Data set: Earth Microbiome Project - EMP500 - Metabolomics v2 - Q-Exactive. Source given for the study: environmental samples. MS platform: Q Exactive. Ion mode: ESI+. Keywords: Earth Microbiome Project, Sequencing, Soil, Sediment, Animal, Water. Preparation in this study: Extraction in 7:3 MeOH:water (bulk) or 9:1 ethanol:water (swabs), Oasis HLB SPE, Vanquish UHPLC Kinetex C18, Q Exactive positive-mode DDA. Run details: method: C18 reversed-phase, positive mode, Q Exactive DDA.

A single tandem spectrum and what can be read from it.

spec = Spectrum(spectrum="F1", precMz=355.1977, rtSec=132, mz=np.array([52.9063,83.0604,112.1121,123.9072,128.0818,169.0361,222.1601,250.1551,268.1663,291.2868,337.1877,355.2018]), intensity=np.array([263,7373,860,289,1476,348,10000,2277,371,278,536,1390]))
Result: Candidate ion formulas, none certain: C16H27N4O5+ 0.88. The first would be C16H26N4O5 as [M+H]+. Assuming C16H27N4O5+: assigned ions: 337.1877 C16H25N4O4+, 250.1551 C13H20N3O2+, 222.1601 C12H20N3O+, 128.0818 C5H10N3O+, 112.1121 C7H14N+, 83.0604 C4H7N2+. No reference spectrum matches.
